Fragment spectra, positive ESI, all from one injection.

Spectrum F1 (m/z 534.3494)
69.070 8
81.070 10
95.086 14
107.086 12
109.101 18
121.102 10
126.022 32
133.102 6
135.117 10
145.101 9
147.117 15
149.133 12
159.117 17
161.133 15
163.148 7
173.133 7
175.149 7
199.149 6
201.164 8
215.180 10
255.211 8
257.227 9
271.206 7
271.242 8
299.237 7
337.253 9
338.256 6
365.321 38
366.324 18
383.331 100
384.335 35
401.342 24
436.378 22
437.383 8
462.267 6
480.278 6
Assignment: Small ions: 173.133 C13H17+, 163.148 C12H19+, 161.133 C12H17+, 159.117 C12H15+, 149.133 C11H17+, 147.117 C11H15+, 145.101 C11H13+, 135.117 C10H15+, 133.102 C10H13+, 121.102 C9H13+, 109.101 C8H13+, 107.086 C8H11+, 95.086 C7H11+, 81.070 C6H9+, 69.070 C5H9+. Retention time: 273 s.

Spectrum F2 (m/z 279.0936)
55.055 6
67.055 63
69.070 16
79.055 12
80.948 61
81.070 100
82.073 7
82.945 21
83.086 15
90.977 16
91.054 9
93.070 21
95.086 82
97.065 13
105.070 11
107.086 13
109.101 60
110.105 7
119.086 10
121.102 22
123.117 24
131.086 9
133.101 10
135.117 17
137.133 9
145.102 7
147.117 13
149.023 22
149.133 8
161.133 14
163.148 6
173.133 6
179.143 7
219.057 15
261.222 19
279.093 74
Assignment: Composition C18H16OP+; not identified further. Retention time: 273 s.

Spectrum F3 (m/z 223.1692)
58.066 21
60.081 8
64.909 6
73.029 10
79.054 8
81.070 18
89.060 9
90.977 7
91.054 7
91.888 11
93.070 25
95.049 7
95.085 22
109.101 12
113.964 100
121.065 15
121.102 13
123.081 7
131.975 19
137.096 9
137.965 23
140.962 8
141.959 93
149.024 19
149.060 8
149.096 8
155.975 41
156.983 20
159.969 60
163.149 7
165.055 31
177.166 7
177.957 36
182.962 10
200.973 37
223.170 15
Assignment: Tentative composition C14H23O2+. Some main peaks are unassigned, so the spectrum may be mixed. Retention time: 275 s.

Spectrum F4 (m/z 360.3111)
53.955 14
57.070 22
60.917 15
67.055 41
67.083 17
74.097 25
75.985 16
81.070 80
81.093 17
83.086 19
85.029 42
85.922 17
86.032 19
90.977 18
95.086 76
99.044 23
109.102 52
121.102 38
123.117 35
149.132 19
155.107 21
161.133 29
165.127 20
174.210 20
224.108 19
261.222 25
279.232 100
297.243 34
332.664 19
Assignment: Tentative composition C20H42NO4+. Retention time: 276 s.
Fragment ions: 57.070: C4H9+ | 67.055: C5H7+ | 74.097: C4H12N+ | 81.070: C6H9+ | 83.086: C6H11+ | 85.029: C4H5O2+ | 95.086: C7H11+ | 99.044: C5H7O2+ | 109.102: C8H13+ | 121.102: C9H13+ | 123.117: C9H15+ | 149.132: C11H17+ | 155.107: C9H15O2+ | 161.133: C12H17+ | 165.127: C11H17O+ | 261.222: C18H29O+ loss of C2H13NO3 | 279.232: C18H31O2+ loss of C2H11NO2 | 297.243: C18H33O3+ loss of C2H9NO

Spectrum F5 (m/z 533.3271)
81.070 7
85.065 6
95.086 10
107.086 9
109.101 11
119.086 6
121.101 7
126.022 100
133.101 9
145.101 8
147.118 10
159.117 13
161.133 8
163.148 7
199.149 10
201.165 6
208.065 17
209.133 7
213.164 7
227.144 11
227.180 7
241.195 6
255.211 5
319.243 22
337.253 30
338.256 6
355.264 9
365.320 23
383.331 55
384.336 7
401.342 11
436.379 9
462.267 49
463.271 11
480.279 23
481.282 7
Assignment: Tentatively Taurocholic acid, CC(CCC(=O)NCCS(=O)(=O)O)C1CCC2C3C(O)CC4CC(O)CCC4(C)C3CC(O)C12C or a related isomer (C26H45NO7S, [M+NH4]+). Retention time: 281 s.
Fragment ions: 81.070: C6H9+ | 85.065: C5H9O+ | 95.086: C7H11+ | 107.086: C8H11+ | 109.101: C8H13+ | 119.086: C9H11+ | 121.101: C9H13+ | 126.022: C2H8NO3S+ | 133.101: C10H13+ | 145.101: C11H13+ | 147.118: C11H15+ | 159.117: C12H15+ | 161.133: C12H17+ | 163.148: C12H19+ | 199.149: C15H19+ | 201.165: C15H21+ | 208.065: C7H14NO4S+ | 213.164: C16H21+ | 227.144: C16H19O+ | 227.180: C17H23+ | 241.195: C18H25+ | 255.211: C19H27+ | 355.264: C24H35O2+ | 462.267: C26H40NO4S+ loss of H9NO3 | 480.279: C26H42NO5S+ loss of 2 H2O + NH3

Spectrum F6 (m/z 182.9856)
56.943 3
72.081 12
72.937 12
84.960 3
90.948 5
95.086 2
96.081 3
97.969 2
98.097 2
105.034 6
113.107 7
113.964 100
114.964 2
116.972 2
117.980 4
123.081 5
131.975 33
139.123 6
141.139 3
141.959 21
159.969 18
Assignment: Likely inorganic or metal-containing ion. Retention time: 281 s.

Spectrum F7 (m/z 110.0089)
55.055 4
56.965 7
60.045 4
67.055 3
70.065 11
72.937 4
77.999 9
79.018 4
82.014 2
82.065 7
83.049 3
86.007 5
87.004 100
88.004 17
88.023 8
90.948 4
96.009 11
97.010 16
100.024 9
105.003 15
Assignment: Likely magnesium adduct ion: MgC3H4NO2+. Retention time: 283 s.

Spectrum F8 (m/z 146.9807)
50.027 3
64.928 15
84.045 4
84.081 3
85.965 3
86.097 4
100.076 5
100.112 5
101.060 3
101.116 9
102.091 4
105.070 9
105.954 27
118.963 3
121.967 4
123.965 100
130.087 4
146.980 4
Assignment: Likely inorganic or metal-containing ion. Retention time: 285 s.

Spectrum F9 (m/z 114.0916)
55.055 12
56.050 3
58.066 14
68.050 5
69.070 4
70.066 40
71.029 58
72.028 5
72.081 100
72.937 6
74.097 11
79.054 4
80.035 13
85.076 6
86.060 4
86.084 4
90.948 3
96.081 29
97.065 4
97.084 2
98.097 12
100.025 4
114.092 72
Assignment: Ion C6H12NO+, likely [M+H]+ of C6H11NO; structure open. Retention time: 288 s.
Fragment ions: 55.055: C4H7+ loss of C2H5NO | 58.066: C3H8N+ loss of C3H4O | 68.050: C4H6N+ loss of C2H6O | 70.066: C4H8N+ loss of C2H4O | 72.081: C4H10N+ loss of C2H2O | 79.054: C6H7+ loss of H2O + NH3 | 86.060: C4H8NO+ loss of C2H4 | 96.081: C6H10N+ loss of H2O | 97.065: C6H9O+ loss of NH3 | 114.092: C6H12NO+ precursor
Ranked candidates for C6H11NO [M+H]+: 8% 3-iminohexan-2-one, CCCC(=N)C(C)=O | 5% 2-Acetylpyrrolidine, CC(=O)C1CCCN1 | 3% 5-iminohexan-2-one, CC(=N)CCC(C)=O | 84% none of these

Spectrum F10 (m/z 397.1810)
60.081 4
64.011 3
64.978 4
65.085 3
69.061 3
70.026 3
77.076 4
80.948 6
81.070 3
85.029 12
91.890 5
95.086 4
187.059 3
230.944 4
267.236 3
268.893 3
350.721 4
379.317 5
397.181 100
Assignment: Small ions: 95.086 C7H11+, 85.029 C4H5O2+, 81.070 C6H9+, 60.081 C3H10N+. Possible markers: 85.029 (the acylcarnitine marker). Retention time: 289 s.

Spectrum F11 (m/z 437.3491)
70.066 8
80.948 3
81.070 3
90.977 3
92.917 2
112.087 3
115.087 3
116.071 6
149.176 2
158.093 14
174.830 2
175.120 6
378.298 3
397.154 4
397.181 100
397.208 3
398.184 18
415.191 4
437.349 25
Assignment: Tentative composition C24H45N4O3+. Some main peaks are unassigned, so the spectrum may be mixed. Retention time: 289 s.

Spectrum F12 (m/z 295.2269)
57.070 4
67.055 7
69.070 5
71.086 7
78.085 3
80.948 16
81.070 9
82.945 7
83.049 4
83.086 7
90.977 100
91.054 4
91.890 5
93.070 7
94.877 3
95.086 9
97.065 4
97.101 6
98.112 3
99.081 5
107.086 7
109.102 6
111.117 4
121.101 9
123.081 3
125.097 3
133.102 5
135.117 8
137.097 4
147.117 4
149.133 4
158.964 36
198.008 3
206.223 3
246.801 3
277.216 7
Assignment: Composition C18H31O3+; not identified further. Some main peaks are unassigned, so the spectrum may be mixed. Retention time: 290 s.

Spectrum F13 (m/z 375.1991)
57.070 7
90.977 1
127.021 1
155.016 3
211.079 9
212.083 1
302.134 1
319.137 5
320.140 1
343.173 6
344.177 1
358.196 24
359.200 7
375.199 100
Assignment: Ion C22H31O3S+, likely [M+H]+ of C22H30O3S; structure open. Likely class: Benzene and substituted derivatives. Retention time: 290 s.
Fragment ions: 57.070: C4H9+ | 127.021: C6H7OS+ | 155.016: C7H7O2S+ | 211.079: C11H15O2S+ | 319.137: C18H23O3S+ loss of C4H8 | 343.173: C21H27O2S+ loss of CH4O | 358.196: C22H30O2S+• | 375.199: C22H31O3S+ precursor
Ranked candidates for C22H30O3S [M+H]+: 36% Cc1cc(O)c(C(C)(C)C)cc1S(=O)c1cc(C(C)(C)C)c(O)cc1C | 18% Cc1cc(S(=O)c2cc(C)c(O)c(C(C)(C)C)c2)cc(C(C)(C)C)c1O | 46% none of these

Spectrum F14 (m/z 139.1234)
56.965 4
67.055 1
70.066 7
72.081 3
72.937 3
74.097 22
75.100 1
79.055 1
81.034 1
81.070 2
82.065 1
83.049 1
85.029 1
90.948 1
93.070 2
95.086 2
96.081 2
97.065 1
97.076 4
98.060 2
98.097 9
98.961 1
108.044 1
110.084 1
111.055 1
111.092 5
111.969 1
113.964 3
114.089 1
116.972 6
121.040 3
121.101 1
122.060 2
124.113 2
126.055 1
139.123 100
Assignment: Tentative composition C8H15N2+. This spectrum alone may not be enough to confirm it. Retention time: 292 s.
Fragment ions: 67.055: C5H7+ loss of C3H8N2 | 70.066: C4H8N+ loss of C4H7N | 72.081: C4H10N+ loss of C4H5N | 74.097: C4H12N+ loss of C4H3N | 79.055: C6H7+ loss of C2H8N2 | 81.070: C6H9+ loss of C2H6N2 | 82.065: C5H8N+ loss of C3H7N | 93.070: C7H9+ loss of CH6N2 | 95.086: C7H11+ loss of CH4N2 | 96.081: C6H10N+ loss of C2H5N | 97.076: C5H9N2+ loss of C3H6 | 98.097: C6H12N+ loss of C2H3N | 111.092: C6H11N2+ loss of C2H4 | 139.123: C8H15N2+ precursor

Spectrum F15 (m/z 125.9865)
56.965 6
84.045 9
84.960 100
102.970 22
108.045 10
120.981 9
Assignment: Likely calcium adduct ion: CaC3H4NO2+. Retention time: 294 s.

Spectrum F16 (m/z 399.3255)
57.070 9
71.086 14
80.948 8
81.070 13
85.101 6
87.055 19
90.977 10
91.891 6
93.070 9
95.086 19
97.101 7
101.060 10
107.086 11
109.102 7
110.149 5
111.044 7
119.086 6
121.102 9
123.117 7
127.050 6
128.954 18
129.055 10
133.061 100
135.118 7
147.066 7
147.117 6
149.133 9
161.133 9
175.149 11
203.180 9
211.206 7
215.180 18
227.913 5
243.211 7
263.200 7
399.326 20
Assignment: Tentative composition C27H43O2+. A better scan would help confirm this. Some main peaks are unassigned, so the spectrum may be mixed. Retention time: 295 s.

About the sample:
Sample origin: Mus musculus
Mass spectrometer: Q Exactive
Preparation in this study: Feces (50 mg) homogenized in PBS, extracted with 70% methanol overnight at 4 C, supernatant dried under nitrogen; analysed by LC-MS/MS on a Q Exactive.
This injection: treatment: mono-colonized with Bacteroides salanitronis; material: feces
Project: Mono-Colonized GF Reporter Mice
Accession: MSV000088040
